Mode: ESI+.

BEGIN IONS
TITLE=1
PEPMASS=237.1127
95.086 3
107.086 3
109.102 3
125.097 4
145.029 14
177.055 100 C10H9O3+ (loss of C3H8O)
177.128 3
179.107 7 C11H15O2+ (loss of C2H2O2)
191.144 15
195.066 8 C10H11O4+ (loss of C3H6)
219.139 8
END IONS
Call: [M+H]+ of C13H16O4; a weak lead is propan-2-yl (E)-3-(4-hydroxy-3-methoxyphenyl)prop-2-enoate, COc1cc(C=CC(=O)OC(C)C)ccc1O or something close to it. Confidence 0.50. Eluted at 14.8 min.
Structure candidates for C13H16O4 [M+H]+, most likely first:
propan-2-yl (E)-3-(4-hydroxy-3-methoxyphenyl)prop-2-enoate, COc1cc(C=CC(=O)OC(C)C)ccc1O (0.22)
propyl (E)-3-(4-hydroxy-3-methoxyphenyl)prop-2-enoate, CCCOC(=O)C=Cc1ccc(O)c(OC)c1 (0.12)
none of these (0.66)

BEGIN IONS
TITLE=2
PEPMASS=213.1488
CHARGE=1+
55.055 30 C4H7+ (loss of C8H14O3)
57.071 69 C4H9+ (loss of C8H12O3)
67.055 33 C5H7+ (loss of C7H14O3)
69.071 58 C5H9+ (loss of C7H12O3)
71.086 31 C5H11+ (loss of C7H10O3)
81.071 58 C6H9+ (loss of C6H12O3)
83.086 49 C6H11+ (loss of C6H10O3)
93.070 58 C7H9+ (loss of C5H12O3)
95.086 81 C7H11+ (loss of C5H10O3)
97.065 45 C6H9O+ (loss of C6H12O2)
97.102 53 C7H13+ (loss of C5H8O3)
107.086 57 C8H11+ (loss of C4H10O3)
109.102 60 C8H13+ (loss of C4H8O3)
111.081 37 C7H11O+ (loss of C5H10O2)
121.102 60 C9H13+ (loss of C3H8O3)
135.117 82 C10H15+ (loss of C2H6O3)
137.096 38 C9H13O+ (loss of C3H8O2)
149.133 31 C11H17+ (loss of CH2O2 + H2O)
172.170 100
177.128 34 C12H17O+ (loss of 2 H2O)
177.164 29
195.138 41 C12H19O2+ (loss of H2O)
END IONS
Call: Ion formula C12H21O3+; adduct and structure open. Confidence 1.00. Eluted at 14.9 min.

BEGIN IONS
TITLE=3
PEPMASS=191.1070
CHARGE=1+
59.050 6 C3H7O+ (loss of C9H8O)
71.086 9 C5H11+ (loss of C7H4O2)
91.055 2 C7H7+ (loss of C5H8O2)
95.086 4 C7H11+ (loss of C5H4O2)
99.081 8 C6H11O+ (loss of C6H4O)
108.905 48
117.070 4 C9H9+ (loss of C3H6O2)
121.102 6 C9H13+ (loss of C3H2O2)
131.086 6 C10H11+ (loss of C2H4O2)
135.081 13 C9H11O+ (loss of C3H4O)
135.117 2 C10H15+ (loss of C2O2)
145.102 43 C11H13+ (loss of CH2O2)
146.060 3
149.097 2
149.931 40
163.112 12 C11H15O+ (loss of CO)
167.942 3
173.097 30 C12H13O+ (loss of H2O)
173.118 2
173.133 3
176.084 5 C11H12O2+•
191.107 100 C12H15O2+ (precursor)
END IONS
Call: C12H15O2+; most likely C12H14O2 as [M+H]+. No structure assigned. Confidence 0.74. Eluted at 15.0 min.
Structure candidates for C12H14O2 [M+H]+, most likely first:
Ligustilide, CCCC=C1OC(=O)C2=C1CCC=C2 (0.27)
2-methylidene-6-oxatetracyclo[6.4.0.01,5.03,8]dodecan-7-one, C=C1C2CC3OC(=O)C24CCCCC134 (0.06)
none of these (0.67)

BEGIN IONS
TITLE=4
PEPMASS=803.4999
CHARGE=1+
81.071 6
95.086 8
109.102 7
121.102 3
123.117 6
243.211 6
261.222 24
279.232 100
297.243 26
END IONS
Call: Fragments with one fitting formula: 123.117 C9H15+, 109.102 C8H13+, 95.086 C7H11+, 81.071 C6H9+. Formula: undetermined. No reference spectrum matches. Eluted at 15.0 min.

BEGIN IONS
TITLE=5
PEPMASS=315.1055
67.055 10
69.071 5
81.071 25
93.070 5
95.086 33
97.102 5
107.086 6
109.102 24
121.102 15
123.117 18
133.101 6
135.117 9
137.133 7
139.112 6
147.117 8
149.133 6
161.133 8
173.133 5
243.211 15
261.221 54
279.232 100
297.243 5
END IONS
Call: Fragments with one fitting formula: 161.133 C12H17+, 147.117 C11H15+, 135.117 C10H15+, 133.101 C10H13+, 121.102 C9H13+, 109.102 C8H13+, 107.086 C8H11+, 95.086 C7H11+, 93.070 C7H9+, 81.071 C6H9+, 67.055 C5H7+. Formula: undetermined. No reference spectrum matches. Eluted at 15.0 min.

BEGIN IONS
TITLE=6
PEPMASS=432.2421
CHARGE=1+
81.071 14 C6H9+
95.086 15 C7H11+
109.102 15 C8H13+
119.086 24 C9H11+
121.102 18 C9H13+
122.028 34 C3H8NO2S+
127.112 25 C8H15O+
133.102 24 C10H13+
135.117 17 C10H15+
145.102 27 C11H13+
147.117 20 C11H15+
151.112 34 C10H15O+
155.143 16 C10H19O+
159.117 43 C12H15+
161.133 17 C12H17+
163.112 15 C11H15O+
169.123 19 C10H17O2+
173.133 14 C13H17+
205.195 17 C15H25+
223.206 100 C15H27O+
337.253 20
355.264 89
END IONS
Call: C21H38NO6S+; most likely C21H37NO6S as [M+H]+. No structure assigned. This scan alone may not settle the call. Confidence 0.87. Eluted at 15.0 min.

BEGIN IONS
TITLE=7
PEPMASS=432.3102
95.086 9 C7H11+
119.086 18 C9H11+
121.102 9 C9H13+
122.028 23
127.039 10 C6H7O3+
127.112 21 C8H15O+
133.102 15 C10H13+
135.117 9 C10H15+
145.102 16 C11H13+
147.117 12 C11H15+
151.112 29 C10H15O+
155.144 9 C10H19O+
159.117 31 C12H15+
161.133 12 C12H17+
163.112 10 C11H15O+
164.038 15
169.123 15 C10H17O2+
205.196 15 C15H25+
223.206 97 C15H27O+
251.201 10 C16H27O2+ (loss of C10H15NO2)
337.253 19 C24H33O+ (loss of C2H9NO3)
355.264 100 C24H35O2+ (loss of C2H7NO2)
END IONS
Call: Ion formula probably C26H42NO4+. Confidence 0.70. Eluted at 15.1 min.

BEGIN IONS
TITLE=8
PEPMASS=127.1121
55.055 5 C4H7+ (loss of C4H8O)
57.034 22 C3H5O+ (loss of C5H10)
57.071 17 C4H9+ (loss of C4H6O)
67.055 40 C5H7+ (loss of C3H8O)
69.034 10 C4H5O+ (loss of C4H10)
69.071 27 C5H9+ (loss of C3H6O)
71.014 3
71.050 26 C4H7O+ (loss of C4H8)
79.055 24 C6H7+ (loss of C2H8O)
81.034 20
81.071 100 C6H9+ (loss of C2H6O)
83.050 13 C5H7O+ (loss of C3H8)
85.029 5
85.066 35 C5H9O+ (loss of C3H6)
87.045 5
99.045 6
99.081 13 C6H11O+ (loss of C2H4)
109.029 30
109.065 46
109.102 84 C8H13+ (loss of H2O)
127.112 15 C8H15O+ (precursor)
END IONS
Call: C8H15O+; most likely C8H14O as [M+H]+. No structure assigned. Confidence 0.86. Eluted at 15.1 min.

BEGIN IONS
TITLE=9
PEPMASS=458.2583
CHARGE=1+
67.055 11 C5H7+
76.022 21 C2H6NS+
81.071 16 C6H9+
83.086 15 C6H11+
93.070 15 C7H9+
95.086 16 C7H11+
97.102 43 C7H13+
107.086 26 C8H11+
109.102 15 C8H13+
118.033 45 C4H8NOS+
121.102 14 C9H13+
122.027 100 C3H8NO2S+
125.097 70 C8H13O+
130.050 18 C5H8NO3+
133.101 15 C10H13+
135.117 15 C10H15+
146.027 35 C5H8NO2S+
147.117 13 C11H15+
164.038 42 C5H10NO3S+
171.102 23 C9H15O3+
189.113 49 C9H17O4+
277.217 70 C18H29O2+ (loss of C5H11NO4S)
END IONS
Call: C23H40NO6S+; most likely C23H39NO6S as [M+H]+. No structure assigned. Confidence 0.90. Eluted at 15.1 min.
Structure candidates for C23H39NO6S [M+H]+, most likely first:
CCCCCC=CC(CC(=O)CCCCCCCC(=O)O)SCC(NC(C)=O)C(=O)O (in silico) (0.13)
none of these (0.87)

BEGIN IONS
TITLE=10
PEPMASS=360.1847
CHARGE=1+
60.046 6 C2H6NO+
69.071 4 C5H9+
81.071 7 C6H9+
83.087 8 C6H11+
84.045 22 C4H6NO+
95.086 14 C7H11+
107.086 6 C8H11+
109.066 5 C7H9O+
109.102 11 C8H13+
121.102 6 C9H13+
122.028 5 C3H8NO2S+
123.118 6 C9H15+
130.050 84 C5H8NO3+
161.134 5 C12H17+ (loss of C5H13NO5S)
209.136 5 C13H21S+ (loss of C4H9NO5)
211.153 7 C13H23S+ (loss of C4H7NO5)
254.158 10 C14H24NOS+ (loss of C3H6O4)
258.153 56 C13H24NO2S+ (loss of C4H6O3)
300.164 100 C15H26NO3S+ (loss of C2H4O2)
END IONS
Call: C17H30NO5S+; most likely C17H29NO5S as [M+H]+. No structure assigned. Likely class: Carboxylic acids and derivatives. Confidence 0.89. Eluted at 15.1 min.
Structure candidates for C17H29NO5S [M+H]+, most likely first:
CCCCCCCCC1OC(=O)CC1SCC(NC(C)=O)C(=O)O (in silico) (0.17)
none of these (0.83)

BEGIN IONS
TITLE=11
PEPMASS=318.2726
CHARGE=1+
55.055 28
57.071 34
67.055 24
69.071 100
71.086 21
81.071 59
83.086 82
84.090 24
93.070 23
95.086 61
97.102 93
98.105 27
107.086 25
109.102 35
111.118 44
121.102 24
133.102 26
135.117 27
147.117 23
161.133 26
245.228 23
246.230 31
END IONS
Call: C18H37O4+; most likely C18H36O4 as [M+H]+. No structure assigned. What was isolated is the M+1 isotope of that ion. Confidence 0.80. Eluted at 15.1 min.

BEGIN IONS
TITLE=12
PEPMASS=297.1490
67.055 21 C5H7+
69.071 16 C5H9+
81.071 49 C6H9+
83.086 14 C6H11+
93.071 13 C7H9+
95.050 17 C6H7O+
95.086 52 C7H11+
97.102 13 C7H13+
99.081 53 C6H11O+ (loss of C13H10O2)
107.086 17 C8H11+ (loss of C11H10O3)
109.102 44 C8H13+ (loss of C11H8O3)
121.102 29 C9H13+ (loss of C10H8O3)
123.117 23 C9H15+ (loss of C10H6O3)
135.117 18 C10H15+ (loss of C9H6O3)
147.117 15 C11H15+ (loss of C8H6O3)
211.076 19 C14H11O2+ (loss of C5H10O)
237.091 66 C16H13O2+ (loss of C3H8O)
261.189 14
261.222 39
279.138 48 C19H19O2+ (loss of H2O)
279.232 100
297.149 59 C19H21O3+ (precursor)
END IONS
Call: Ion formula C19H21O3+; adduct and structure open. Confidence 0.99. Eluted at 15.1 min.

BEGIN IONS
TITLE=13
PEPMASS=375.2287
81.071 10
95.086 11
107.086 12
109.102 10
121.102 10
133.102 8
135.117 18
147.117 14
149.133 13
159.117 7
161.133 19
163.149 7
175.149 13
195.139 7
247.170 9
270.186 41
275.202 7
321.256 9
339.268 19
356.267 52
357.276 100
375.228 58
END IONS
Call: Fragments with one fitting formula: 163.149 C12H19+, 161.133 C12H17+, 159.117 C12H15+, 149.133 C11H17+, 147.117 C11H15+, 135.117 C10H15+, 133.102 C10H13+, 121.102 C9H13+, 109.102 C8H13+, 107.086 C8H11+, 95.086 C7H11+, 81.071 C6H9+. Formula: undetermined. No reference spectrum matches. Eluted at 15.2 min.

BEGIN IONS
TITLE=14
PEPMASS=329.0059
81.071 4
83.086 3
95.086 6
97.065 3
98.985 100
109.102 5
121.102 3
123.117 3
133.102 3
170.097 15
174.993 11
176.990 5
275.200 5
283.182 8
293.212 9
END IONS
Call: Fragments with one fitting formula: 95.086 C7H11+. Formula: undetermined. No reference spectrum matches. Eluted at 15.2 min.

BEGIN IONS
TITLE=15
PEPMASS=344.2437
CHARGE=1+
57.071 13 C4H9+
67.055 10 C5H7+
69.071 4 C5H9+
81.071 9 C6H9+
89.060 14
93.071 6 C7H9+
95.017 4
95.086 11 C7H11+
107.086 4 C8H11+
109.102 27 C8H13+
119.086 9 C9H11+
121.102 8 C9H13+
123.080 4 C8H11O+
123.117 4 C9H15+
127.112 7 C8H15O+
133.087 7
135.117 4 C10H15+
155.107 44 C9H15O2+ (loss of C9H19NO3)
172.134 100 C9H18NO2+ (loss of C9H16O3)
173.118 64 C9H17O3+ (loss of C9H17NO2)
184.134 9 C10H18NO2+ (loss of C8H16O3)
218.139 15 C10H20NO4+ (loss of C8H14O)
END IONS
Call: Ion formula probably C18H34NO5+. Confidence 0.83. Eluted at 15.3 min.

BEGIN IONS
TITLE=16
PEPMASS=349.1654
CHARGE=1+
81.071 34 C6H9+
93.071 32 C7H9+
95.086 48 C7H11+
107.086 15 C8H11+
109.102 16 C8H13+
121.101 13 C9H13+
135.081 18 C9H11O+
135.117 19 C10H15+
197.081 68 C10H13O4+ (loss of C9H12O2)
203.106 16 C13H15O2+ (loss of C6H10O4)
211.076 35
215.107 61 C14H15O2+ (loss of C5H10O4)
225.091 15
231.102 100 C14H15O3+ (loss of C5H10O3)
235.097 33 C13H15O4+ (loss of C6H10O2)
239.107 16 C16H15O2+ (loss of C3H10O4)
243.102 92 C15H15O3+ (loss of C4H10O3)
247.133 65 C15H19O3+ (loss of C4H6O3)
257.119 17 C16H17O3+ (loss of C3H8O3)
271.133 41 C17H19O3+ (loss of C2H6O3)
275.127 56
303.196 35
END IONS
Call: Ion formula probably C19H25O6+. Confidence 0.83. Eluted at 15.3 min.

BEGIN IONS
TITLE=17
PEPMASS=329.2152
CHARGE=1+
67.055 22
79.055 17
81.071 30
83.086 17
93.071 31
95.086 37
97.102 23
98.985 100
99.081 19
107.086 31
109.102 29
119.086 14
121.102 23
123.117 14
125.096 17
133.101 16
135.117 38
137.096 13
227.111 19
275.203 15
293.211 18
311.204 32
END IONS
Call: Losses from the precursor: H2O to 311.204. Fragments with one fitting formula: 135.117 C10H15+, 123.117 C9H15+, 121.102 C9H13+, 119.086 C9H11+, 109.102 C8H13+, 107.086 C8H11+, 99.081 C6H11O+, 97.102 C7H13+, 95.086 C7H11+, 93.071 C7H9+, 83.086 C6H11+, 81.071 C6H9+, 79.055 C6H7+, 67.055 C5H7+. Formula: undetermined. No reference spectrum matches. Eluted at 15.3 min.

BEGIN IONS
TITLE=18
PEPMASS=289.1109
69.071 23 C5H9+
81.071 42 C6H9+
83.086 24 C6H11+
95.086 56 C7H11+ (loss of C6H10O5S)
97.066 20 C6H9O+ (loss of C7H12O4S)
97.102 28 C7H13+ (loss of C6H8O5S)
107.086 29 C8H11+ (loss of C5H10O5S)
109.065 42 C7H9O+ (loss of C6H12O4S)
109.102 46 C8H13+ (loss of C5H8O5S)
121.102 37 C9H13+ (loss of C4H8O5S)
123.117 28 C9H15+ (loss of C4H6O5S)
131.086 17 C10H11+ (loss of C3H10O5S)
133.102 100 C10H13+ (loss of C3H8O5S)
135.081 29 C9H11O+ (loss of C4H10O4S)
149.133 17 C11H17+ (loss of C2H4O5S)
165.091 20 C10H13O2+ (loss of C3H8O3S)
173.133 72
191.144 94 C13H19O+ (loss of H2O4S)
193.195 19
211.206 26
217.123 41
271.171 26
END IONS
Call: Ion formula probably C13H21O5S+. This scan alone may not settle the call. Confidence 0.79. Eluted at 15.3 min.

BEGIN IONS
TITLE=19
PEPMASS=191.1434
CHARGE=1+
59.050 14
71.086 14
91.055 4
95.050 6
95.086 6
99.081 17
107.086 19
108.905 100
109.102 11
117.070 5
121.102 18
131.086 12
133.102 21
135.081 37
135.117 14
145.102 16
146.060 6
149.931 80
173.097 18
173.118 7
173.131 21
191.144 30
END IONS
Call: C13H19O+; most likely C13H18O as [M+H]+. No structure assigned. Eluted at 15.4 min.

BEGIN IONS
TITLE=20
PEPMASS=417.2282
81.071 35 C6H9+
93.071 28 C7H9+
95.086 47 C7H11+
99.045 17 C5H7O2+
107.086 38 C8H11+
109.102 40 C8H13+
121.102 18 C9H13+
123.117 51 C9H15+
133.102 29 C10H13+
147.117 21 C11H15+
151.112 50 C10H15O+
189.091 21 C12H13O2+
197.081 99 C10H13O4+
201.091 15 C13H13O2+
205.087 21 C12H13O3+
207.102 33 C12H15O3+
217.087 100 C13H13O3+
229.086 16 C14H13O3+ (loss of C10H20O3)
235.097 75 C13H15O4+ (loss of C11H18O2)
249.112 40 C14H17O4+ (loss of C10H16O2)
261.112 70 C15H17O4+ (loss of C9H16O2)
398.314 23
END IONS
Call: Ion formula probably C24H33O6+. Confidence 0.81. Eluted at 15.4 min.

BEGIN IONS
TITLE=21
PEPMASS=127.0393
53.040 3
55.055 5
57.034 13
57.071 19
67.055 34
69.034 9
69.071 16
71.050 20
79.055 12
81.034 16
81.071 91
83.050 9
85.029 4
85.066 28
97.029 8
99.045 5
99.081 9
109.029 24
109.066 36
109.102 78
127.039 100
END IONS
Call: Ion formula probably C6H7O3+. Some main peaks are unassigned, so the spectrum may be mixed. Eluted at 15.4 min.

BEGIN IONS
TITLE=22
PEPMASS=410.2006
76.022 8 C2H6NS+
79.055 7 C6H7+
91.055 12 C7H7+
93.071 7 C7H9+
95.086 7 C7H11+
105.070 9 C8H9+
107.086 7 C8H11+
117.070 11 C9H9+
118.033 13 C4H8NOS+
121.102 8 C9H13+
122.027 100 C3H8NO2S+
129.070 7 C10H9+
130.050 11 C5H8NO3+
131.086 11 C10H11+
133.102 7 C10H13+
145.101 9 C11H13+
146.027 8 C5H8NO2S+
159.118 9 C12H15+
164.038 36 C5H10NO3S+
187.148 18 C14H19+
355.264 16
356.267 24
END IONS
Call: C21H32NO5S+; most likely C21H31NO5S as [M+H]+. No structure assigned. Confidence 0.76. Eluted at 15.4 min.
Structure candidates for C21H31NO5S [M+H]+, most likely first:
CCCCCC=CC=CC=CC=CC(CC(=O)O)SCC(NC(C)=O)C(=O)O (in silico) (0.20)
none of these (0.80)

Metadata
Species: Mus musculus
Acquired on: Q-Exactive
Study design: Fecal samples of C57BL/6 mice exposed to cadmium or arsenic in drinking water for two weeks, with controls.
Material: feces
Time: 2 weeks exposure
Strain: C57BL/6
Method: nanoLC Q-Exactive positive DDA
Medium: drinking water
Study: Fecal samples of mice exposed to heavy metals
